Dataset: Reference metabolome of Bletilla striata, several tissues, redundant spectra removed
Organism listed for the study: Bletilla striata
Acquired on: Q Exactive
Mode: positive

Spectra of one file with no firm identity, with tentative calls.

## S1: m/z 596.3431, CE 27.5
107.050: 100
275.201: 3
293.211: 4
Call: Tentative composition C31H50NO10+. (p = 0.58).
Annotated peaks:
- 107.050 C7H7O+

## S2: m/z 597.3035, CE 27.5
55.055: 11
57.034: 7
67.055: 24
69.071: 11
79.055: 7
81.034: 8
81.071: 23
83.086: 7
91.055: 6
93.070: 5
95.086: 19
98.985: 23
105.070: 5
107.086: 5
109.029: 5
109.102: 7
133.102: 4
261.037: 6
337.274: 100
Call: A weak lead: LPI 18:2, C27H49O12P, [M+H]+. (p = 0.59).
Annotated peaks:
- 55.055 C4H7+
- 57.034 C3H5O+
- 67.055 C5H7+
- 69.071 C5H9+
- 79.055 C6H7+
- 81.034 C5H5O+
- 81.071 C6H9+
- 83.086 C6H11+
- 91.055 C7H7+
- 93.070 C7H9+
- 95.086 C7H11+
- 98.985 H4O4P+
- 105.070 C8H9+
- 107.086 C8H11+
- 109.029 C6H5O2+
- 109.102 C8H13+
- 261.037 C6H14O9P+
- 337.274 C21H37O3+

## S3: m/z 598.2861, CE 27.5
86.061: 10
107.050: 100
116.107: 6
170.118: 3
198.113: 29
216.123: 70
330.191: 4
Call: Tentative composition C29H44NO12+. (p = 0.65).
Annotated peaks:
- 86.061 C4H8NO+
- 107.050 C7H7O+
- 116.107 C6H14NO+
- 198.113 C10H16NO3+
- 216.123 C10H18NO4+

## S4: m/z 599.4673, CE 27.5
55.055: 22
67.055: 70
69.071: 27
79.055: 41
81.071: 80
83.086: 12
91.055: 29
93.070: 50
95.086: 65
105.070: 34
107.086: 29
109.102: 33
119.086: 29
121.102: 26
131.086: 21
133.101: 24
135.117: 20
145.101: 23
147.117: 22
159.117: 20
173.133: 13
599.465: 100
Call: Small ions: 173.133 C13H17+, 159.117 C12H15+, 147.117 C11H15+, 145.101 C11H13+, 135.117 C10H15+, 133.101 C10H13+, 131.086 C10H11+, 121.102 C9H13+, 119.086 C9H11+, 109.102 C8H13+, 107.086 C8H11+, 105.070 C8H9+, 95.086 C7H11+, 93.070 C7H9+, 91.055 C7H7+, 83.086 C6H11+, 81.071 C6H9+, 79.055 C6H7+.

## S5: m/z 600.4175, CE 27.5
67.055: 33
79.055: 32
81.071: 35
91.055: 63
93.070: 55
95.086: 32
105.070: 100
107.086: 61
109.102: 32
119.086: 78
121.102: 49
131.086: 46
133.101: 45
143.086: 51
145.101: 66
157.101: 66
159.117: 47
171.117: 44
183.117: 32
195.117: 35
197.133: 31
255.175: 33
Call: Small ions: 171.117 C13H15+, 159.117 C12H15+, 157.101 C12H13+, 145.101 C11H13+, 143.086 C11H11+, 133.101 C10H13+, 131.086 C10H11+, 121.102 C9H13+, 119.086 C9H11+, 109.102 C8H13+, 107.086 C8H11+, 105.070 C8H9+, 95.086 C7H11+, 93.070 C7H9+, 91.055 C7H7+, 81.071 C6H9+, 79.055 C6H7+. Ranked ion formulas (unconfirmed): C36H59NO4P+ (score 0.24, explains 96%).

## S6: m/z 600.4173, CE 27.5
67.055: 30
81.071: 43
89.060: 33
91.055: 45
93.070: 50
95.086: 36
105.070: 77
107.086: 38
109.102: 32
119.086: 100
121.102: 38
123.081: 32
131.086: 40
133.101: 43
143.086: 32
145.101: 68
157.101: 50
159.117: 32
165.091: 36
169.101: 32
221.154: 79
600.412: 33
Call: Small ions: 169.101 C13H13+, 159.117 C12H15+, 157.101 C12H13+, 145.101 C11H13+, 143.086 C11H11+, 133.101 C10H13+, 131.086 C10H11+, 123.081 C8H11O+, 121.102 C9H13+, 119.086 C9H11+, 109.102 C8H13+, 107.086 C8H11+, 105.070 C8H9+, 95.086 C7H11+, 93.070 C7H9+, 91.055 C7H7+, 89.060 C4H9O2+, 81.071 C6H9+.

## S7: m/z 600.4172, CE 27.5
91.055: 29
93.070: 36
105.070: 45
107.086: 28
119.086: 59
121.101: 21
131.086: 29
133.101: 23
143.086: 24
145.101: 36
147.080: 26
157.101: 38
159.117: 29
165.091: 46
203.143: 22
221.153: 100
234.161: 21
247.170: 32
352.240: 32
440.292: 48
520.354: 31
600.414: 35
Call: Small ions: 159.117 C12H15+, 157.101 C12H13+, 145.101 C11H13+, 143.086 C11H11+, 133.101 C10H13+, 131.086 C10H11+, 121.101 C9H13+, 119.086 C9H11+, 107.086 C8H11+, 105.070 C8H9+, 93.070 C7H9+, 91.055 C7H7+.

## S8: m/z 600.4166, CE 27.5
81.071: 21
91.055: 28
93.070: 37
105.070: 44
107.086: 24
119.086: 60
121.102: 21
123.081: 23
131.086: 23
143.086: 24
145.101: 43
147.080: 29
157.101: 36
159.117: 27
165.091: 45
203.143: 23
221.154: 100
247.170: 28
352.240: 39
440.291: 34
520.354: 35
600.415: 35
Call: Small ions: 159.117 C12H15+, 157.101 C12H13+, 147.080 C10H11O+, 145.101 C11H13+, 143.086 C11H11+, 131.086 C10H11+, 123.081 C8H11O+, 121.102 C9H13+, 119.086 C9H11+, 107.086 C8H11+, 105.070 C8H9+, 93.070 C7H9+, 91.055 C7H7+, 81.071 C6H9+.

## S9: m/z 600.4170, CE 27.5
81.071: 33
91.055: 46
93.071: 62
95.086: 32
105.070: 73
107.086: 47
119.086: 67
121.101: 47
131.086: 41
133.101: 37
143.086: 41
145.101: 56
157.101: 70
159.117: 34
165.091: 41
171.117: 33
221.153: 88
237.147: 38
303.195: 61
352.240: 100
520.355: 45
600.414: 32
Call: Small ions: 159.117 C12H15+, 157.101 C12H13+, 145.101 C11H13+, 143.086 C11H11+, 133.101 C10H13+, 131.086 C10H11+, 121.101 C9H13+, 119.086 C9H11+, 107.086 C8H11+, 105.070 C8H9+, 95.086 C7H11+, 93.071 C7H9+, 91.055 C7H7+, 81.071 C6H9+.

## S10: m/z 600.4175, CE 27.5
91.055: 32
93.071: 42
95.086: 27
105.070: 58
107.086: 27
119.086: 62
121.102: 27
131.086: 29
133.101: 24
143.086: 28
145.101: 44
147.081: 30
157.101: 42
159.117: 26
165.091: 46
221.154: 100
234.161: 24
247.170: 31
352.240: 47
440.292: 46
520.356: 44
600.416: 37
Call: Small ions: 159.117 C12H15+, 157.101 C12H13+, 145.101 C11H13+, 143.086 C11H11+, 133.101 C10H13+, 131.086 C10H11+, 121.102 C9H13+, 119.086 C9H11+, 107.086 C8H11+, 105.070 C8H9+, 95.086 C7H11+, 93.071 C7H9+, 91.055 C7H7+. Ranked ion formulas (unconfirmed): C36H59NO4P+ (score 0.30, explains 96%).

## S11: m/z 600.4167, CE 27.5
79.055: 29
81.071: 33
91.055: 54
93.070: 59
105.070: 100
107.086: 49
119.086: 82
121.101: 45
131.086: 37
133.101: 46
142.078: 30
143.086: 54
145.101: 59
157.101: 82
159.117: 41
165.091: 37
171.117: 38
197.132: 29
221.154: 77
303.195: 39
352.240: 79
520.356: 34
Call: Small ions: 171.117 C13H15+, 159.117 C12H15+, 157.101 C12H13+, 145.101 C11H13+, 143.086 C11H11+, 133.101 C10H13+, 131.086 C10H11+, 121.101 C9H13+, 119.086 C9H11+, 107.086 C8H11+, 105.070 C8H9+, 93.070 C7H9+, 91.055 C7H7+, 81.071 C6H9+, 79.055 C6H7+.

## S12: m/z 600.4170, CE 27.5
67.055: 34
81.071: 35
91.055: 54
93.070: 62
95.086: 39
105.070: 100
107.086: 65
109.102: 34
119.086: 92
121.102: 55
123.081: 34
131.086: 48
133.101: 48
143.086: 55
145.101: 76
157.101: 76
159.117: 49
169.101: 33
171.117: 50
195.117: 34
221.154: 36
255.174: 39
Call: Small ions: 171.117 C13H15+, 169.101 C13H13+, 159.117 C12H15+, 157.101 C12H13+, 145.101 C11H13+, 143.086 C11H11+, 133.101 C10H13+, 131.086 C10H11+, 123.081 C8H11O+, 121.102 C9H13+, 119.086 C9H11+, 109.102 C8H13+, 107.086 C8H11+, 105.070 C8H9+, 95.086 C7H11+, 93.070 C7H9+, 91.055 C7H7+, 81.071 C6H9+.

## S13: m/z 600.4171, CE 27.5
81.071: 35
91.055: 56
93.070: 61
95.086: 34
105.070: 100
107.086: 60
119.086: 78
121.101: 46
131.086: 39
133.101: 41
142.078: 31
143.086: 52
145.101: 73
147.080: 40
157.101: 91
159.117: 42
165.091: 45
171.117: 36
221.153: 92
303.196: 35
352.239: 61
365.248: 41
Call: Small ions: 171.117 C13H15+, 159.117 C12H15+, 157.101 C12H13+, 145.101 C11H13+, 143.086 C11H11+, 133.101 C10H13+, 131.086 C10H11+, 121.101 C9H13+, 119.086 C9H11+, 107.086 C8H11+, 105.070 C8H9+, 95.086 C7H11+, 93.070 C7H9+, 91.055 C7H7+, 81.071 C6H9+.

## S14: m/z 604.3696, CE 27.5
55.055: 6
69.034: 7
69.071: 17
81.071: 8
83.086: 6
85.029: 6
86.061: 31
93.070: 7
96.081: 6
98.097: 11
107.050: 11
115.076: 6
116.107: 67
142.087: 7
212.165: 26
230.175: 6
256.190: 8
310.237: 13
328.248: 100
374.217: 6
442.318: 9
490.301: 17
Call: Tentative composition C30H54NO11+. (p = 0.76).
Annotated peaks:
- 55.055 C4H7+
- 69.034 C4H5O+
- 69.071 C5H9+
- 81.071 C6H9+
- 83.086 C6H11+
- 85.029 C4H5O2+
- 86.061 C4H8NO+
- 93.070 C7H9+
- 96.081 C6H10N+
- 98.097 C6H12N+
- 107.050 C7H7O+
- 115.076 C6H11O2+
- 116.107 C6H14NO+
- 142.087 C7H12NO2+
- 212.165 C12H22NO2+
- 230.175 C12H24NO3+
- 328.248 C18H34NO4+
- 442.318 C24H44NO6+
- 490.301 C24H44NO9+

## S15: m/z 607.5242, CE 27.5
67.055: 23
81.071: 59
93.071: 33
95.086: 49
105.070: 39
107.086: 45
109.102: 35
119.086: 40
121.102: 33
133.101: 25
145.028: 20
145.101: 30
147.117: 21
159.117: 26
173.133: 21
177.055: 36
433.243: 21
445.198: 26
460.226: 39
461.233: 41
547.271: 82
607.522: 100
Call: Small ions: 173.133 C13H17+, 159.117 C12H15+, 147.117 C11H15+, 145.101 C11H13+, 133.101 C10H13+, 121.102 C9H13+, 119.086 C9H11+, 109.102 C8H13+, 107.086 C8H11+, 105.070 C8H9+, 95.086 C7H11+, 93.071 C7H9+, 81.071 C6H9+.

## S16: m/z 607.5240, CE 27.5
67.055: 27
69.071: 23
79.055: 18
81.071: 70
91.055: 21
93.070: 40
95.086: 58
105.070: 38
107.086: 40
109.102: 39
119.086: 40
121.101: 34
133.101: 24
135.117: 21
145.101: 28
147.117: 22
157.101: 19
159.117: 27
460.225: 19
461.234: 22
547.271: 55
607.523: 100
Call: Small ions: 159.117 C12H15+, 157.101 C12H13+, 147.117 C11H15+, 145.101 C11H13+, 135.117 C10H15+, 133.101 C10H13+, 121.101 C9H13+, 119.086 C9H11+, 109.102 C8H13+, 107.086 C8H11+, 105.070 C8H9+, 95.086 C7H11+, 93.070 C7H9+, 91.055 C7H7+, 81.071 C6H9+, 79.055 C6H7+.

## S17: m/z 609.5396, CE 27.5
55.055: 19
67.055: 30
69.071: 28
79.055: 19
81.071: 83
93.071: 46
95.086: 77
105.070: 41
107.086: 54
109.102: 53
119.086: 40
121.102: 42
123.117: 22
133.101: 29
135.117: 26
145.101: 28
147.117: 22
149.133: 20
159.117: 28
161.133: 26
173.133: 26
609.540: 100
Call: Ranked ion formulas (unconfirmed): C45H69+ (score 0.56, explains 87%). Under C45H69+: peaks explained: 173.133 C13H17+, 161.133 C12H17+, 159.117 C12H15+, 149.133 C11H17+, 147.117 C11H15+, 145.101 C11H13+, 135.117 C10H15+, 133.101 C10H13+, 123.117 C9H15+, 121.102 C9H13+, 119.086 C9H11+, 109.102 C8H13+, 107.086 C8H11+, 105.070 C8H9+, 95.086 C7H11+, 93.071 C7H9+, 81.071 C6H9+, 79.055 C6H7+, 69.071 C5H9+, 67.055 C5H7+, 55.055 C4H7+.

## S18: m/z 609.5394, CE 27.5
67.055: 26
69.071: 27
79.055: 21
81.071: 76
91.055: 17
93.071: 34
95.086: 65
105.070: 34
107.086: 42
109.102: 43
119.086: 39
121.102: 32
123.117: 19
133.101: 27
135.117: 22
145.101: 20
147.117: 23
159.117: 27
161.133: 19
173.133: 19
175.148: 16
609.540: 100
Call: Ranked ion formulas (unconfirmed): C45H69+ (score 0.67, explains 91%). Under C45H69+: fragments: 175.148 C13H19+, 173.133 C13H17+, 161.133 C12H17+, 159.117 C12H15+, 147.117 C11H15+, 145.101 C11H13+, 135.117 C10H15+, 133.101 C10H13+, 123.117 C9H15+, 121.102 C9H13+, 119.086 C9H11+, 109.102 C8H13+, 107.086 C8H11+, 105.070 C8H9+, 95.086 C7H11+, 93.071 C7H9+, 91.055 C7H7+, 81.071 C6H9+, 79.055 C6H7+, 69.071 C5H9+, 67.055 C5H7+.

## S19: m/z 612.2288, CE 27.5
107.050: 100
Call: Likely Shancigusin I, O=C(C=Cc1ccc(OC2OC(CO)C(O)C(O)C2O)cc1)OCc1ccc(OC2OC(CO)C(O)C(O)C2O)cc1 or a close isomer (C28H34O14, [M+NH4]+). (p = 0.81).
Annotated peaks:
- 107.050 C7H7O+
Structure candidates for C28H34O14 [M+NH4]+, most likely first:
- 0.42 Shancigusin I, O=C(C=Cc1ccc(OC2OC(CO)C(O)C(O)C2O)cc1)OCc1ccc(OC2OC(CO)C(O)C(O)C2O)cc1
- 0.06 O=C(C=Cc1ccc(OC2OC(CO)C(O)C(O)C2O)cc1)OC(OC1OC(CO)C(O)C(O)C1O)c1ccccc1
- 0.52 none of these

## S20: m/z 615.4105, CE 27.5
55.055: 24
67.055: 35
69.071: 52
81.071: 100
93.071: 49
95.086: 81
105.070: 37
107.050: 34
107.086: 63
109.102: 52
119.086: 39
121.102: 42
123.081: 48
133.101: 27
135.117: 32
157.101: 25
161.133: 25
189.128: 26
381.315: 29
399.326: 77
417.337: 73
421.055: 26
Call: Ion C33H59O10+, likely [M+H]+ of C33H58O10; structure open. (p = 0.85).
Annotated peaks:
- 55.055 C4H7+
- 67.055 C5H7+
- 69.071 C5H9+
- 81.071 C6H9+
- 93.071 C7H9+
- 95.086 C7H11+
- 105.070 C8H9+
- 107.050 C7H7O+
- 107.086 C8H11+
- 109.102 C8H13+
- 119.086 C9H11+
- 121.102 C9H13+
- 123.081 C8H11O+
- 133.101 C10H13+
- 135.117 C10H15+
- 157.101 C12H13+
- 161.133 C12H17+
- 189.128 C13H17O+
- 417.337 C27H45O3+

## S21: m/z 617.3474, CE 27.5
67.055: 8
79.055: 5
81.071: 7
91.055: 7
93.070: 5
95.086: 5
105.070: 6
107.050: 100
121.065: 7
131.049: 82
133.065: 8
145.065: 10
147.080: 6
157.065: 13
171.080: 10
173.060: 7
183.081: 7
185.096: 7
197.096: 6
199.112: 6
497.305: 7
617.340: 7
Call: Ranked ion formulas (unconfirmed): C38H49O7+ (score 0.76, explains 91%). If right, neutral C38H48O7, [M+H]+. Under C38H49O7+: fragments: 497.305 C34H41O3+, 199.112 C14H15O+, 197.096 C14H13O+, 185.096 C13H13O+, 183.081 C13H11O+, 173.060 C11H9O2+, 171.080 C12H11O+, 157.065 C11H9O+, 147.080 C10H11O+, 145.065 C10H9O+, 133.065 C9H9O+, 131.049 C9H7O+, 121.065 C8H9O+, 107.050 C7H7O+, 105.070 C8H9+, 95.086 C7H11+, 93.070 C7H9+, 91.055 C7H7+, 81.071 C6H9+, 79.055 C6H7+, 67.055 C5H7+.

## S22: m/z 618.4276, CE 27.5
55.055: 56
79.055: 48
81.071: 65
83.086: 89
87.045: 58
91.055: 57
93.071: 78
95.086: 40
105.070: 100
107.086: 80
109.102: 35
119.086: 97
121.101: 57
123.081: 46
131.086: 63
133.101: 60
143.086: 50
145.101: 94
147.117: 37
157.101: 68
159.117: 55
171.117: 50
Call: Small ions: 159.117 C12H15+, 157.101 C12H13+, 147.117 C11H15+, 145.101 C11H13+, 143.086 C11H11+, 133.101 C10H13+, 131.086 C10H11+, 123.081 C8H11O+, 121.101 C9H13+, 119.086 C9H11+, 109.102 C8H13+, 107.086 C8H11+, 105.070 C8H9+, 95.086 C7H11+, 93.071 C7H9+, 91.055 C7H7+, 87.045 C4H7O2+, 83.086 C6H11+, 81.071 C6H9+, 79.055 C6H7+.
